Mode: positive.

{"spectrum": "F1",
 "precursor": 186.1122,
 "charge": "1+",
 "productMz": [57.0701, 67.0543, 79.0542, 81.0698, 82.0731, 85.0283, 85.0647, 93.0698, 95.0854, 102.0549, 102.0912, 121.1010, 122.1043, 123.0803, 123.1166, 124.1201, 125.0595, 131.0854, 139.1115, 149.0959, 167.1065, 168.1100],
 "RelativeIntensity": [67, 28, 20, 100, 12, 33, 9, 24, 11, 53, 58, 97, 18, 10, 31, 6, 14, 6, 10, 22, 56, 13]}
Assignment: Ion C9H16NO3+, likely [M+H]+ of C9H15NO3; structure open. A better scan would help confirm this. (p = 0.77). RT = 2.1 min.
Assigned peaks: 125.0595 C7H9O2+ (loss of C2H7NO); 123.0803 C8H11O+ (loss of CH5NO2); 102.0912 C5H12NO+ (loss of C4H4O2); 102.0549 C4H8NO2+ (loss of C5H8O); 95.0854 C7H11+ (loss of C2H5NO3); 93.0698 C7H9+ (loss of C2H7NO3); 85.0647 C5H9O+; 85.0283 C4H5O2+; 81.0698 C6H9+; 79.0542 C6H7+; 67.0543 C5H7+; 57.0701 C4H9+
Structure candidates for C9H15NO3 [M+H]+, most likely first: CC(=O)CC(=O)NC(=O)CC(C)C (in silico) (6%); 2-methyl-N-(3-oxobutanoyl)butanamide, CCC(C)C(=O)NC(=O)CC(C)=O (5%); N-(3-oxobutanoyl)pentanamide, CCCCC(=O)NC(=O)CC(C)=O (4%); other (85%)

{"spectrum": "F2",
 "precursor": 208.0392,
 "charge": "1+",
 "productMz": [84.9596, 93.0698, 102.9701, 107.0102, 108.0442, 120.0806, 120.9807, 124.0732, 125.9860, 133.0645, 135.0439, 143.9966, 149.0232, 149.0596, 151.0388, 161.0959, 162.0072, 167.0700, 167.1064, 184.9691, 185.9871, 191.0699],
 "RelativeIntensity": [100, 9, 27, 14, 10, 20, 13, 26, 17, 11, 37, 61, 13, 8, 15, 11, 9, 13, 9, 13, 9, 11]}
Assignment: Likely inorganic or metal-containing ion. A better scan would help confirm this. (p = 0.78). RT = 2.1 min

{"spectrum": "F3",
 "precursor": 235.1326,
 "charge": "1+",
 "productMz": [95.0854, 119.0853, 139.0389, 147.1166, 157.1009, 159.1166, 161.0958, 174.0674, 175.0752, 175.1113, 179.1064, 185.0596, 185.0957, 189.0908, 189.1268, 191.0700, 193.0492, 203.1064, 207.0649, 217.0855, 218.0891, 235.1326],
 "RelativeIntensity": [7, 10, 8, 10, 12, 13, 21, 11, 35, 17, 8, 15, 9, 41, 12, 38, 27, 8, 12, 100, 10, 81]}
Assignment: The ion is C14H19O3+. Likely class: Pyrans. (p = 0.99). RT = 2.1 min.
Assigned peaks: 235.1326 C14H19O3+ precursor; 203.1064 C13H15O2+ (loss of CH4O); 191.0700 C11H11O3+ (loss of C3H8); 189.1268 C13H17O+ (loss of CH2O2); 189.0908 C12H13O2+ (loss of C2H6O); 185.0957 C13H13O+ (loss of CH6O2); 179.1064 C11H15O2+ (loss of C3H4O); 175.1113 C12H15O+ (loss of C2H4O2); 175.0752 C11H11O2+ (loss of C3H8O); 174.0674 C11H10O2+•; 161.0958 C11H13O+ (loss of C3H6O2); 159.1166 C12H15+ (loss of C2H4O3); 157.1009 C12H13+ (loss of C2H6O3); 147.1166 C11H15+ (loss of C3H4O3); 139.0389 C7H7O3+ (loss of C7H12); 119.0853 C9H11+; 95.0854 C7H11+
Structure candidates for C14H18O3 [M+H]+, most likely first: Phomenin B, CC=C(C)C=C(C)c1cc(OC)c(C)c(=O)o1 (11%); CC=C(C)C=C(C)c1oc(=O)cc(OC)c1C (7%); other (82%)

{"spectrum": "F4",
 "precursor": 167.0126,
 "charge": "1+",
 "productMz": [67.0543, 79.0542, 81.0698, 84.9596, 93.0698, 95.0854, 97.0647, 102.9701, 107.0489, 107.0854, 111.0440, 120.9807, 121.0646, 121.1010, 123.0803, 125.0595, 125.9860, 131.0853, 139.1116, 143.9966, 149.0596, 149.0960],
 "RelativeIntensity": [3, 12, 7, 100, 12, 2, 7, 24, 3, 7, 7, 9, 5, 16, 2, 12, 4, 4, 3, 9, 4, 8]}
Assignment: Probably not a sample metabolite as such: calcium adduct ion, CaC5H7N2O2+. A better scan would help confirm this. (p = 0.87). RT = 2.2 min

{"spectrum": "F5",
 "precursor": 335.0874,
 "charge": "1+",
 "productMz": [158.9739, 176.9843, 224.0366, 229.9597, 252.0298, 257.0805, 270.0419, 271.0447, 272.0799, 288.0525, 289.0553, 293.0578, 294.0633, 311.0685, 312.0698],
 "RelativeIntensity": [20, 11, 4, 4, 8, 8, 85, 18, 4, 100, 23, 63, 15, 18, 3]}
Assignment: Probably not a sample metabolite as such: calcium adduct ion, CaC11H21NO8+. (p = 0.54). RT = 2.2 min

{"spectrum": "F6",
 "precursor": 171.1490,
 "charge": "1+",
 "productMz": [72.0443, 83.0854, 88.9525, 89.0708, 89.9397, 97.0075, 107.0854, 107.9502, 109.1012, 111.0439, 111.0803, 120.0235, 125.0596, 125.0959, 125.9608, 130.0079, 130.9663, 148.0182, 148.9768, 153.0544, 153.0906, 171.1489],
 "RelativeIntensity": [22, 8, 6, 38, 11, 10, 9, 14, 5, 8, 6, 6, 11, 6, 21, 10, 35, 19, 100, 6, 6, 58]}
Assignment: Best ion formula, uncertain: C9H19N2O+. Some main peaks are unassigned, so the spectrum may be mixed. RT = 2.2 min

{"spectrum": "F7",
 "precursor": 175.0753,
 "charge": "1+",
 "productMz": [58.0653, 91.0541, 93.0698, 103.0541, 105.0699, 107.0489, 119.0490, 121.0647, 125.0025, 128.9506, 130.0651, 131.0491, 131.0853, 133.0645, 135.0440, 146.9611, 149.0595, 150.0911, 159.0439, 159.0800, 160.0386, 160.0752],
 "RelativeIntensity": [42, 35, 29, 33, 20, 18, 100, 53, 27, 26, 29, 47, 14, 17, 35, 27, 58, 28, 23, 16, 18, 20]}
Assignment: Best ion formula, uncertain: C11H11O2+. (p = 0.82). RT = 2.3 min.
Assigned peaks: 159.0439 C10H7O2+ (loss of CH4); 149.0595 C9H9O2+ (loss of C2H2); 135.0440 C8H7O2+ (loss of C3H4); 133.0645 C9H9O+ (loss of C2H2O); 131.0853 C10H11+ (loss of CO2); 131.0491 C9H7O+ (loss of C2H4O); 121.0647 C8H9O+ (loss of C3H2O); 119.0490 C8H7O+ (loss of C3H4O); 107.0489 C7H7O+ (loss of C4H4O); 105.0699 C8H9+ (loss of C3H2O2); 103.0541 C8H7+ (loss of C3H4O2); 93.0698 C7H9+ (loss of C4H2O2); 91.0541 C7H7+ (loss of C4H4O2)

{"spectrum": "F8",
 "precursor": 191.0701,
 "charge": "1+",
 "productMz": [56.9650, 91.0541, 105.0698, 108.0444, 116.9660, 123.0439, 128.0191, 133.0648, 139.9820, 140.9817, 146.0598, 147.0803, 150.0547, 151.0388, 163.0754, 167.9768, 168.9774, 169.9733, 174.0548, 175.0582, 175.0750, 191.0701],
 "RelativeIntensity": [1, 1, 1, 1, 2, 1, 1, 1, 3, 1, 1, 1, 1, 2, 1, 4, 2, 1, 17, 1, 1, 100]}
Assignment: The ion is C11H11O3+. A better scan would help confirm this. RT = 2.3 min

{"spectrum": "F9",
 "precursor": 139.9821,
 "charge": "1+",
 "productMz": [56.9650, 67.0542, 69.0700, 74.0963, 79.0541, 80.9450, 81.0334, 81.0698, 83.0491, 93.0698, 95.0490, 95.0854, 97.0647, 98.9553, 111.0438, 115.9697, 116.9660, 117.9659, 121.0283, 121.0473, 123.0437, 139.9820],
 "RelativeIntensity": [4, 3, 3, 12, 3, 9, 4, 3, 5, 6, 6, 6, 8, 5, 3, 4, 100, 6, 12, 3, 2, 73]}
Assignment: Unassigned. RT = 2.4 min

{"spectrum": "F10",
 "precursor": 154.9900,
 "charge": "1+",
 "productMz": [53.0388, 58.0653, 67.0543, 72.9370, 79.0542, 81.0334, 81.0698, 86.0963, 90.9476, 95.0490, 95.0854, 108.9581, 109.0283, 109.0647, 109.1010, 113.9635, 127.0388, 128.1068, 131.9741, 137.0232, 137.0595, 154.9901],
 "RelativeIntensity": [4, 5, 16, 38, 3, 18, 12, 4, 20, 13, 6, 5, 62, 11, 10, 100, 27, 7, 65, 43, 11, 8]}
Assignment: Probably not a sample metabolite as such: iron adduct ion, FeC4H7N2O+. (p = 0.93). RT = 2.4 min

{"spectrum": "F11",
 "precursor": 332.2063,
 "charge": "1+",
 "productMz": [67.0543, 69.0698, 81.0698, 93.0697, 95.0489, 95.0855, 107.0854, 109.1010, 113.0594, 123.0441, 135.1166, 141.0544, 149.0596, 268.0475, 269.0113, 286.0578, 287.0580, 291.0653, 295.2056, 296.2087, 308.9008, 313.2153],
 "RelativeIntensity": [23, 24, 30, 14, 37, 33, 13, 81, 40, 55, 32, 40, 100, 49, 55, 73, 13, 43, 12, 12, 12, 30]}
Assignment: Ion C16H30NO6+, likely [M+NH4]+ of C16H26O6; structure open. A better scan would help confirm this. (p = 0.71). RT = 2.4 min.
Assigned peaks: 149.0596 C9H9O2+; 141.0544 C7H9O3+; 135.1166 C10H15+; 123.0441 C7H7O2+; 113.0594 C6H9O2+; 109.1010 C8H13+; 107.0854 C8H11+; 95.0855 C7H11+; 95.0489 C6H7O+; 93.0697 C7H9+; 81.0698 C6H9+; 69.0698 C5H9+; 67.0543 C5H7+

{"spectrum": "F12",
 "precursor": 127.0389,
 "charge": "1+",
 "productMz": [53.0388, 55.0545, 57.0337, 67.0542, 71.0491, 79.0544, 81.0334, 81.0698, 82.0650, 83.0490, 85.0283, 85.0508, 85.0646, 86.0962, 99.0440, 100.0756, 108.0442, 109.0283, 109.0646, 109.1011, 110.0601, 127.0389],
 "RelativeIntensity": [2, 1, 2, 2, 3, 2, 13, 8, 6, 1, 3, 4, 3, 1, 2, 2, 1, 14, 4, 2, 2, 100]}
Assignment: Precursor loses H2O to 109.0283, CO to 99.0440, C2H2O to 85.0283, CH2O2 to 81.0334. Small ions: 109.0283 C6H5O2+, 99.0440 C5H7O2+, 85.0283 C4H5O2+, 83.0490 C5H7O+, 81.0334 C5H5O+, 79.0544 C6H7+, 71.0491 C4H7O+, 67.0542 C5H7+, 57.0337 C3H5O+, 55.0545 C4H7+, 53.0388 C4H5+. RT = 2.4 min

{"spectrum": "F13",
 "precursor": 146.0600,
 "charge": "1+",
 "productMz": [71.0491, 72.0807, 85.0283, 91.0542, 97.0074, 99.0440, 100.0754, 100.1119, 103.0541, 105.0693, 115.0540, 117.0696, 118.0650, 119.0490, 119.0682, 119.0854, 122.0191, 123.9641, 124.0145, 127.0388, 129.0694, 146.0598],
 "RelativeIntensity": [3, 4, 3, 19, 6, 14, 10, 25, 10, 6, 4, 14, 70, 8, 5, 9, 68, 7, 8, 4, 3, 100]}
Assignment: Best ion formula, uncertain: C9H8NO+. RT = 2.4 min

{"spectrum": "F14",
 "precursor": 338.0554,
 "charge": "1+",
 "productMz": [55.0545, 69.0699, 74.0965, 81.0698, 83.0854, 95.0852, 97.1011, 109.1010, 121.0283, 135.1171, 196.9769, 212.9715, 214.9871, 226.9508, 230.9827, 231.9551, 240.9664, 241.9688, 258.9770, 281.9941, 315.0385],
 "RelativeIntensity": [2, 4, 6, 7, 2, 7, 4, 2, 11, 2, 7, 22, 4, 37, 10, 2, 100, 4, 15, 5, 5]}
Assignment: Likely inorganic or metal-containing ion. (p = 0.80). RT = 2.5 min

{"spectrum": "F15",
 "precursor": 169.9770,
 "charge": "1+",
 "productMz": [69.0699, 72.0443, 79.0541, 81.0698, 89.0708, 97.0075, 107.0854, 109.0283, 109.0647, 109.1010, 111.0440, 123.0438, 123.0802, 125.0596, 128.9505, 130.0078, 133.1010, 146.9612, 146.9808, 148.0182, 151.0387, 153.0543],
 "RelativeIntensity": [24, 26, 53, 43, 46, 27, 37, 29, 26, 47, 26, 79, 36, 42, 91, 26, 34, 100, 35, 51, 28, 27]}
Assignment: Unknown. RT = 2.5 min

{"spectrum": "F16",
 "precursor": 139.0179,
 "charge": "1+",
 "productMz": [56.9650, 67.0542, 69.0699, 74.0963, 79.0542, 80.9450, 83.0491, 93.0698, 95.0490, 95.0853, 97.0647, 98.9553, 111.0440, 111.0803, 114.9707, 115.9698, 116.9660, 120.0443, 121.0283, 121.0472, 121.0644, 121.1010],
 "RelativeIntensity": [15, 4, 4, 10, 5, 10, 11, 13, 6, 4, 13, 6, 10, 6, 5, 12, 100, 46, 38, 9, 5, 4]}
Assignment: Unassigned. RT = 2.6 min

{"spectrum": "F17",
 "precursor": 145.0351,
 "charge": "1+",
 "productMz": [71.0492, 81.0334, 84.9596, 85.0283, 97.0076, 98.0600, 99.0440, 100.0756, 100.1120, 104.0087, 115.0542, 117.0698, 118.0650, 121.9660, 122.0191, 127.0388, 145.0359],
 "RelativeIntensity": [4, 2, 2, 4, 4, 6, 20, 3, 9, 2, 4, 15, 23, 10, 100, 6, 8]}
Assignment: Small ions: 99.0440 C5H7O2+. RT = 2.6 min

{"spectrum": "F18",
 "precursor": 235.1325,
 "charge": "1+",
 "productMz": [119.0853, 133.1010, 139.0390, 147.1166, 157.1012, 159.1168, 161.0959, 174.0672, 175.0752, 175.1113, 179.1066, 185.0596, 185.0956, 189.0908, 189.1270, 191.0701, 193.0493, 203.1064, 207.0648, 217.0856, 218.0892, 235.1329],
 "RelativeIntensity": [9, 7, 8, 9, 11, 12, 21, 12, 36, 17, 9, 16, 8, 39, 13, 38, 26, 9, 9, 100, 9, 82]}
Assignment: The ion is C14H19O3+. Likely class: Pyrans. (p = 0.99). RT = 2.6 min.
Assigned peaks: 235.1329 C14H19O3+ precursor; 203.1064 C13H15O2+ (loss of CH4O); 191.0701 C11H11O3+ (loss of C3H8); 189.1270 C13H17O+ (loss of CH2O2); 189.0908 C12H13O2+ (loss of C2H6O); 185.0956 C13H13O+ (loss of CH6O2); 179.1066 C11H15O2+ (loss of C3H4O); 175.1113 C12H15O+ (loss of C2H4O2); 175.0752 C11H11O2+ (loss of C3H8O); 174.0672 C11H10O2+•; 161.0959 C11H13O+ (loss of C3H6O2); 159.1168 C12H15+ (loss of C2H4O3); 157.1012 C12H13+ (loss of C2H6O3); 147.1166 C11H15+ (loss of C3H4O3); 139.0390 C7H7O3+ (loss of C7H12); 133.1010 C10H13+; 119.0853 C9H11+
Structure candidates for C14H18O3 [M+H]+, most likely first: Phomenin B, CC=C(C)C=C(C)c1cc(OC)c(C)c(=O)o1 (11%); CC=C(C)C=C(C)c1oc(=O)cc(OC)c1C (7%); other (82%)

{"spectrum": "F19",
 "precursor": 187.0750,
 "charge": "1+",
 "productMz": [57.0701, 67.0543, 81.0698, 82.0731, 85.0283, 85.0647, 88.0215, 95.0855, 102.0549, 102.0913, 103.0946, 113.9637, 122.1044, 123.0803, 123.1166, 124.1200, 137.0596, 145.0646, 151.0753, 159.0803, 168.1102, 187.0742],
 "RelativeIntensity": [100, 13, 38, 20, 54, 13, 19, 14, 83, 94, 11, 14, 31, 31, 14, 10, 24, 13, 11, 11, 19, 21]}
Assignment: Best ion formula, uncertain: C12H11O2+. RT = 2.6 min

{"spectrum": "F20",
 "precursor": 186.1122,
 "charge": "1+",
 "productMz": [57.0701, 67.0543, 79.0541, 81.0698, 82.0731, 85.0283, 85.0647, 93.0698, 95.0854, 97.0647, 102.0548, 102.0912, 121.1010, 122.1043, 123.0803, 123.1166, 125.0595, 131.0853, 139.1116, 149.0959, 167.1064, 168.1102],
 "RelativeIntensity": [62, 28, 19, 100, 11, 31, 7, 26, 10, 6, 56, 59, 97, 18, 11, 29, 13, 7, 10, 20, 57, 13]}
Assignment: Ion C9H16NO3+, likely [M+H]+ of C9H15NO3; structure open. (p = 0.81). RT = 2.6 min.
Assigned peaks: 125.0595 C7H9O2+ (loss of C2H7NO); 123.0803 C8H11O+ (loss of CH5NO2); 102.0912 C5H12NO+ (loss of C4H4O2); 102.0548 C4H8NO2+ (loss of C5H8O); 97.0647 C6H9O+ (loss of C3H7NO2); 95.0854 C7H11+ (loss of C2H5NO3); 93.0698 C7H9+ (loss of C2H7NO3); 85.0647 C5H9O+; 85.0283 C4H5O2+; 81.0698 C6H9+; 79.0541 C6H7+; 67.0543 C5H7+; 57.0701 C4H9+
Structure candidates for C9H15NO3 [M+H]+, most likely first: CC(=O)CC(=O)NC(=O)CC(C)C (in silico) (7%); 2-methyl-N-(3-oxobutanoyl)butanamide, CCC(C)C(=O)NC(=O)CC(C)=O (6%); N-(3-oxobutanoyl)pentanamide, CCCCC(=O)NC(=O)CC(C)=O (4%); other (83%)

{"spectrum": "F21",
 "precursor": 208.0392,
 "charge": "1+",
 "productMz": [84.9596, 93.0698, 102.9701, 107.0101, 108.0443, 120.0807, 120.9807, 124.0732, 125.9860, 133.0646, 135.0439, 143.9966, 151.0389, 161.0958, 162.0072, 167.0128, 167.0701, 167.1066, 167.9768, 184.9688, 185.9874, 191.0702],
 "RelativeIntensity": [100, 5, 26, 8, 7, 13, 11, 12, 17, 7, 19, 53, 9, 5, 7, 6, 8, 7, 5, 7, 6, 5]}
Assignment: Probably not a sample metabolite as such: calcium adduct ion, CaC7H10N3O2+. (p = 0.63). RT = 2.7 min

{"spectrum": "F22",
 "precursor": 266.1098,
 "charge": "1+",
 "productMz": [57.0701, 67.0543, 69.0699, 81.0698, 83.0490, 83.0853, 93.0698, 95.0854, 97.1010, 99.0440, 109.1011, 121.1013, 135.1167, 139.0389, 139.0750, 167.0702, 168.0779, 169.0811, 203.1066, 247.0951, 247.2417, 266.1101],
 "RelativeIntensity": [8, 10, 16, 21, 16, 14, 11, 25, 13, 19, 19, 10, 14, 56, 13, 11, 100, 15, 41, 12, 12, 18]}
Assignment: Ion C14H17O5+, likely [M+H]+ of C14H16O5; structure open. What was isolated is the M+1 isotope of that ion. (p = 0.76). RT = 2.7 min

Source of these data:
Mass spectrometer: Q Exactive
Method: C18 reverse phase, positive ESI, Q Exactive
Run type: blank
Project: Chemical and Genetic Fungal Diversity
Tags: LCMS, ALTERNARIA
Accession: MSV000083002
